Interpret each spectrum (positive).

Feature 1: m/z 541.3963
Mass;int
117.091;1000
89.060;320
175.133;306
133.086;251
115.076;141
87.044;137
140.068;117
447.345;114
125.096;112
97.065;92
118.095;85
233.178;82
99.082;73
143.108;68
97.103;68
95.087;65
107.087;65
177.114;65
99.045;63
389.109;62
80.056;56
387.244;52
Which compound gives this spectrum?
Tentatively PPG (9), CC(O)COC(C)COC(C)COC(C)COC(C)COC(C)COC(C)COC(C)COC(C)CO or a related isomer (C27H56O10, [M+H]+). Confidence 0.66. Observed at 4.2 min.
Chance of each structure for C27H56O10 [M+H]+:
- PPG (9), CC(O)COC(C)COC(C)COC(C)COC(C)COC(C)COC(C)COC(C)COC(C)CO, p=0.32
- none of these, p=0.68
Peak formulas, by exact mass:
- 87.044: C4H7O2+
- 89.060: C4H9O2+
- 97.065: C6H9O+
- 115.076: C6H11O2+
- 117.091: C6H13O2+
- 125.096: C8H13O+
- 175.133: C9H19O3+

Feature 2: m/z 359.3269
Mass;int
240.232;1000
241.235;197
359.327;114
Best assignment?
[M]+ of C20H43N2O3; probably CCCCCCCCCCCC(=O)NCCC[N+](C)(C)CC(O)CO or a near isomer. Likely class: Fatty Acyls. Confidence 0.72. Observed at 4.2 min.
Chance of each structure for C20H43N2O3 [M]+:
- CCCCCCCCCCCC(=O)NCCC[N+](C)(C)CC(O)CO, p=0.72
- none of these, p=0.28
Peak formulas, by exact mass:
- 240.232: C15H30NO+ loss of C5H13NO2
- 359.327: C20H43N2O3+ precursor

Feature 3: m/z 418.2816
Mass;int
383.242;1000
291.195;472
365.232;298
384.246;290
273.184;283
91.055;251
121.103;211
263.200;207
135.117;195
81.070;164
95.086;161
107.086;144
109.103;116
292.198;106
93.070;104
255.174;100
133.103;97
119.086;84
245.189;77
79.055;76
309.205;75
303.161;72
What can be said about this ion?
A weak lead: MG 18:3;O3, C21H36O7, [M+NH4]+. Confidence 0.55. Observed at 4.2 min.
Peak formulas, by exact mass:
- 79.055: C6H7+
- 81.070: C6H9+
- 91.055: C7H7+
- 93.070: C7H9+
- 95.086: C7H11+
- 107.086: C8H11+
- 119.086: C9H11+
- 135.117: C10H15+
- 273.184: C18H25O2+ loss of C3H15NO5
- 365.232: C21H33O5+ loss of 2 H2O + NH3
- 383.242: C21H35O6+ loss of H2O + NH3

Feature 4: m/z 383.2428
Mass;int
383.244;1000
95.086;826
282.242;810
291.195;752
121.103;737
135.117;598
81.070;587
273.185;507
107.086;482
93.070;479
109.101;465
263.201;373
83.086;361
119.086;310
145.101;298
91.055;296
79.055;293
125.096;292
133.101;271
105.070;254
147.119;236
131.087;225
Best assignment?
A weak lead: MG 18:3;O3, C21H36O7, [M+H-H2O]+. Confidence 0.50. Observed at 4.2 min.
Peak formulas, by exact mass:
- 79.055: C6H7+
- 81.070: C6H9+
- 83.086: C6H11+
- 91.055: C7H7+
- 93.070: C7H9+
- 95.086: C7H11+
- 105.070: C8H9+
- 107.086: C8H11+
- 109.101: C8H13+
- 119.086: C9H11+
- 125.096: C8H13O+
- 135.117: C10H15+
- 145.101: C11H13+
- 263.201: C17H27O2+ loss of C4H8O4
- 273.185: C18H25O2+ loss of C3H10O4
- 291.195: C18H27O3+ loss of C3H8O3
- 383.244: C21H35O6+ precursor

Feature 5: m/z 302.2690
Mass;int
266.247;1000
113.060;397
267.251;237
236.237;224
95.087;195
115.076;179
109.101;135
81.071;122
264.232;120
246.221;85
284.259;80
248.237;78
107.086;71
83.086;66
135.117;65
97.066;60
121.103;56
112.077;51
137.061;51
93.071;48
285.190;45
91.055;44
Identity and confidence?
Likely formula C17H35NO3 ([M+H]+, ion C17H36NO3+). Confidence 0.75. Observed at 4.3 min.
Peak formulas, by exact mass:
- 83.086: C6H11+
- 107.086: C8H11+ loss of C9H25NO3
- 109.101: C8H13+ loss of C9H23NO3
- 113.060: C6H9O2+ loss of C11H27NO
- 115.076: C6H11O2+ loss of C11H25NO
- 135.117: C10H15+ loss of C7H21NO3
- 236.237: C16H30N+ loss of CH6O3
- 248.237: C17H30N+ loss of 3 H2O
- 266.247: C17H32NO+ loss of 2 H2O
- 284.259: C17H34NO2+ loss of H2O

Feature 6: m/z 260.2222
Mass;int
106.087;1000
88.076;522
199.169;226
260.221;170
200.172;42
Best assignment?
Likely N,N-bis(2-hydroxyethyl)decanamide, CCCCCCCCCC(=O)N(CCO)CCO (C14H29NO3, [M+H]+). Likely class: Fatty Acyls. Confidence 0.77. Observed at 4.2 min.
Chance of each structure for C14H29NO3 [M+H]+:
- N,N-bis(2-hydroxyethyl)decanamide, CCCCCCCCCC(=O)N(CCO)CCO, p=0.77
- none of these, p=0.23
Peak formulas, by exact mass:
- 88.076: C4H10NO+ loss of C10H20O2
- 106.087: C4H12NO2+ from *N(CCO)CCO
- 199.169: C12H23O2+ loss of C2H7NO
- 260.221: C14H30NO3+ precursor

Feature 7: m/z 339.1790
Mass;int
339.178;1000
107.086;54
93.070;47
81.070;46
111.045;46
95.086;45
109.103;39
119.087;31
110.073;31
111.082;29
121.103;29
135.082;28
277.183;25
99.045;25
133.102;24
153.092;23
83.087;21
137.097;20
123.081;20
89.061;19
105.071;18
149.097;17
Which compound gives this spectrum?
Low-mass fragments fit 149.097 C10H13O+, 123.081 C8H11O+, 111.045 C6H7O2+, 107.086 C8H11+, 105.071 C8H9+, 95.086 C7H11+, 93.070 C7H9+, 81.070 C6H9+. Candidate ion formulas, none certain: C18H27O6+, score 0.21. Observed at 4.2 min.

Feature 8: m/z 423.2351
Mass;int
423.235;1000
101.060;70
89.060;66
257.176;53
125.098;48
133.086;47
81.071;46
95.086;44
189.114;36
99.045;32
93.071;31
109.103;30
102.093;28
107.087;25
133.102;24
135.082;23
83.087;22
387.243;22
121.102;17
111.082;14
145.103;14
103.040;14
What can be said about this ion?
Likely formula C21H36O7 ([M+Na]+, ion C21H36NaO7+). Another ion of the same compound would help confirm this. Confidence 0.71. Observed at 4.2 min.
Peak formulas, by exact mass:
- 81.071: C6H9+
- 89.060: C4H9O2+
- 95.086: C7H11+
- 101.060: C5H9O2+
- 103.040: C4H7O3+
- 111.082: C7H11O+
- 121.102: C9H13+
- 257.176: C14H25O4+ loss of C7H11NaO3
- 423.235: C21H36NaO7+ precursor

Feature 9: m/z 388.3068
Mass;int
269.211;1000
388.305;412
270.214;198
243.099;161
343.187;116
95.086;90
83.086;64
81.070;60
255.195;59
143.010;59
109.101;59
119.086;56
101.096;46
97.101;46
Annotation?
Tentative composition C21H42NO5+. Confidence 0.61. Observed at 4.2 min.
Peak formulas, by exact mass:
- 81.070: C6H9+
- 83.086: C6H11+
- 95.086: C7H11+
- 97.101: C7H13+
- 101.096: C6H13O+
- 109.101: C8H13+
- 119.086: C9H11+
- 255.195: C15H27O3+ loss of C6H15NO2
- 269.211: C16H29O3+ loss of C5H13NO2
- 388.305: C21H42NO5+ precursor

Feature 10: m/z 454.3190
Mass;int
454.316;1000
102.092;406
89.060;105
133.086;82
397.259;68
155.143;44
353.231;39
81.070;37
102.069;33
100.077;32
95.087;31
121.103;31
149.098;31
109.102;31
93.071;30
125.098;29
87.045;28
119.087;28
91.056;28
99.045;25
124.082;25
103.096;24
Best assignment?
Low-mass fragments fit 155.143 C10H19O+, 102.092 C5H12NO+, 89.060 C4H9O2+, 81.070 C6H9+. Possible markers: 89.060 (polyethylene glycol unit). Observed at 4.2 min.

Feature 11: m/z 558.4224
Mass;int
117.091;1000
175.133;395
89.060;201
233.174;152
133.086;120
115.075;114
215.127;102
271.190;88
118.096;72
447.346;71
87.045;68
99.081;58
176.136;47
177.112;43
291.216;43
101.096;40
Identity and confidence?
Tentatively PPG (9), CC(O)COC(C)COC(C)COC(C)COC(C)COC(C)COC(C)COC(C)COC(C)CO or a related isomer (C27H56O10, [M+NH4]+). Confidence 0.59. Observed at 4.2 min.
Chance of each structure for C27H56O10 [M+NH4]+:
- PPG (9), CC(O)COC(C)COC(C)COC(C)COC(C)COC(C)COC(C)COC(C)COC(C)CO, p=0.35
- none of these, p=0.65
Peak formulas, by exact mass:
- 87.045: C4H7O2+
- 89.060: C4H9O2+
- 99.081: C6H11O+
- 101.096: C6H13O+
- 115.075: C6H11O2+
- 117.091: C6H13O2+
- 175.133: C9H19O3+
- 215.127: C11H19O4+
- 233.174: C12H25O4+
- 271.190: C15H27O4+

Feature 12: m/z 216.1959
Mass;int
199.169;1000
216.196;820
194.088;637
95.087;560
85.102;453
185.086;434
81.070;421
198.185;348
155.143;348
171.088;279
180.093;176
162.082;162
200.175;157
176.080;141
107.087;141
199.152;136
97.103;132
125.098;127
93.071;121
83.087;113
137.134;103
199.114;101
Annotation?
The ion is C12H26NO2+. This scan alone may not settle the call. Observed at 4.2 min.

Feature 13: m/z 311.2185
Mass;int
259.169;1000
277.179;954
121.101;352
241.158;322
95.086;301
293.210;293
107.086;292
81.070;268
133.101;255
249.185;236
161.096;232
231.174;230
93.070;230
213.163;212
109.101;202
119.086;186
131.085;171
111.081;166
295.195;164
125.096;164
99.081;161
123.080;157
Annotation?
Low-mass fragments fit 111.081 C7H11O+, 109.101 C8H13+, 107.086 C8H11+, 99.081 C6H11O+, 95.086 C7H11+, 93.070 C7H9+, 81.070 C6H9+. Observed at 4.2 min.

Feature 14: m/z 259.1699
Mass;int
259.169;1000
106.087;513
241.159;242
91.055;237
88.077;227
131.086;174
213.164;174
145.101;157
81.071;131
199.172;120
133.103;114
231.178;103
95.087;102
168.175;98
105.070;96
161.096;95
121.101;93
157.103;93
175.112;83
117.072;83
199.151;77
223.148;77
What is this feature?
Tentative composition C17H23O2+. Observed at 4.2 min.

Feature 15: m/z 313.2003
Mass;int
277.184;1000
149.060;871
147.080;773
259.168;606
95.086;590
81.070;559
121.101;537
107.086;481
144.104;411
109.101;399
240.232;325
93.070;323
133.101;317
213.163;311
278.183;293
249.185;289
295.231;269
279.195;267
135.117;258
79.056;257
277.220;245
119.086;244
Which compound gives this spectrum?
Likely formula C17H28O5 ([M+H]+, ion C17H29O5+). Confidence 0.71. Observed at 4.3 min.
Peak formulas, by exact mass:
- 81.070: C6H9+
- 93.070: C7H9+
- 95.086: C7H11+
- 107.086: C8H11+
- 109.101: C8H13+
- 119.086: C9H11+ loss of C8H18O5
- 121.101: C9H13+ loss of C8H16O5
- 135.117: C10H15+ loss of C7H14O5
- 147.080: C10H11O+ loss of C7H18O4
- 149.060: C9H9O2+ loss of C8H20O3
- 213.163: C16H21+ loss of CH8O5
- 249.185: C16H25O2+ loss of CH2O2 + H2O

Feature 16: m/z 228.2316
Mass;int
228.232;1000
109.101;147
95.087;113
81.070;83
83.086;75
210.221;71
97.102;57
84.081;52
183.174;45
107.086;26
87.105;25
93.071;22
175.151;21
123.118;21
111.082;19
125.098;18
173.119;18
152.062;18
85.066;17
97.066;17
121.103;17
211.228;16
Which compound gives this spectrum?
Likely formula C14H29NO ([M+H]+, ion C14H30NO+). Confidence 0.79. Observed at 4.3 min.
Peak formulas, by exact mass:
- 81.070: C6H9+ loss of C8H21NO
- 83.086: C6H11+ loss of C8H19NO
- 84.081: C5H10N+ loss of C9H20O
- 97.102: C7H13+ loss of C7H17NO
- 107.086: C8H11+ loss of C6H19NO
- 109.101: C8H13+ loss of C6H17NO
- 183.174: C12H23O+ loss of C2H7N
- 210.221: C14H28N+ loss of H2O
- 228.232: C14H30NO+ precursor

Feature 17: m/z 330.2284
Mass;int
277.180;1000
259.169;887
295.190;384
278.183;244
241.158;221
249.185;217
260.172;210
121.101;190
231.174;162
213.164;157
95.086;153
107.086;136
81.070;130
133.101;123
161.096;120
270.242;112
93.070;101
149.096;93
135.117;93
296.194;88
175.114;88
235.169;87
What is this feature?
Likely formula C17H28O5 ([M+NH4]+, ion C17H32NO5+). Confidence 0.86. Observed at 4.2 min.
Peak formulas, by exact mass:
- 81.070: C6H9+
- 93.070: C7H9+
- 95.086: C7H11+
- 107.086: C8H11+
- 121.101: C9H13+
- 135.117: C10H15+ loss of C7H17NO5
- 149.096: C10H13O+ loss of C7H19NO4
- 161.096: C11H13O+ loss of C6H19NO4
- 213.164: C16H21+ loss of CH11NO5
- 231.174: C16H23O+ loss of CH9NO4
- 235.169: C15H23O2+ loss of C2H9NO3
- 241.158: C17H21O+ loss of H11NO4
- 249.185: C16H25O2+ loss of CH7NO3
- 259.169: C17H23O2+ loss of H9NO3
- 277.180: C17H25O3+ loss of 2 H2O + NH3
- 295.190: C17H27O4+ loss of H2O + NH3

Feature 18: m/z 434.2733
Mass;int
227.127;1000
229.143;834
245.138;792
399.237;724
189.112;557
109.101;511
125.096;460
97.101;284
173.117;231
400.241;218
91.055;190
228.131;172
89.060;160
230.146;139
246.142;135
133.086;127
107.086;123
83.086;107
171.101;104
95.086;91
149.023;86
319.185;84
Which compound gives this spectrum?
Likely formula C21H36O8 ([M+NH4]+, ion C21H40NO8+). Confidence 0.98. Observed at 4.3 min.
Peak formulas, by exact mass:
- 83.086: C6H11+
- 89.060: C4H9O2+
- 91.055: C7H7+
- 95.086: C7H11+
- 97.101: C7H13+
- 107.086: C8H11+
- 109.101: C8H13+
- 125.096: C8H13O+
- 149.023: C8H5O3+
- 173.117: C9H17O3+
- 189.112: C9H17O4+
- 227.127: C12H19O4+
- 229.143: C12H21O4+
- 399.237: C21H35O7+ loss of H2O + NH3

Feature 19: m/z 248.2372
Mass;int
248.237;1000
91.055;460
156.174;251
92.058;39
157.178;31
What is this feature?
Likely Benzyl-dimethyl-octylammonium, CCCCCCCC[N+](C)(C)Cc1ccccc1 (C17H30N, [M]+). Likely class: Benzene and substituted derivatives. Confidence 0.75. Observed at 4.2 min.
Chance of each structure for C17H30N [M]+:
- Benzyl-dimethyl-octylammonium, CCCCCCCC[N+](C)(C)Cc1ccccc1, p=0.75
- none of these, p=0.25
Peak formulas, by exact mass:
- 91.055: C7H7+ benzyl/tropylium
- 156.174: C10H22N+ loss of C7H8
- 248.237: C17H30N+ precursor

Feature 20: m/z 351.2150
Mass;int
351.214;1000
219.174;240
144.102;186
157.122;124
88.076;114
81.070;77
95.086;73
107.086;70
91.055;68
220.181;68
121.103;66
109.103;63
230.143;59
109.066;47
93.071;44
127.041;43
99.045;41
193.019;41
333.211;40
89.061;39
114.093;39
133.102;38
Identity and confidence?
Mass differences fit C5H8O4 to 219.174. Low-mass fragments fit 144.102 C7H14NO2+, 107.086 C8H11+, 95.086 C7H11+, 91.055 C7H7+, 88.076 C4H10NO+, 81.070 C6H9+. Possible markers: 91.055 (benzyl or tropylium). Observed at 4.1 min.

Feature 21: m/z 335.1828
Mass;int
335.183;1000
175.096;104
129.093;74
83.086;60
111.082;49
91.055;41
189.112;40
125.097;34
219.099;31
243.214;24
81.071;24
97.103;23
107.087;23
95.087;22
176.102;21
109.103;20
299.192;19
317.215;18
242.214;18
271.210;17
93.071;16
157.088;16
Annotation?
Tentative composition C17H28NaO5+. This scan alone may not settle the call. Observed at 4.2 min.

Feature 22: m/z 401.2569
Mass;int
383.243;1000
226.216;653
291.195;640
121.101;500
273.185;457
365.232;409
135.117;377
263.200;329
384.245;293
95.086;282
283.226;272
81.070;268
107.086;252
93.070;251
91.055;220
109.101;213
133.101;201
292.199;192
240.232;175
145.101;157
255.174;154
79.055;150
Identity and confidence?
Low-mass fragments fit 145.101 C11H13+, 135.117 C10H15+, 121.101 C9H13+, 109.101 C8H13+, 107.086 C8H11+, 95.086 C7H11+, 93.070 C7H9+, 91.055 C7H7+, 81.070 C6H9+, 79.055 C6H7+. Possible markers: 91.055 (benzyl or tropylium). Observed at 4.2 min.

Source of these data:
Listed for the study as a whole: Homo sapiens, environmental samples
Mass spectrometer: Orbitrap (Q-Exactive)
Preparation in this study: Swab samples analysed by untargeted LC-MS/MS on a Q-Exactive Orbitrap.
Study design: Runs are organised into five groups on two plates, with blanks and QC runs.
Material: swab
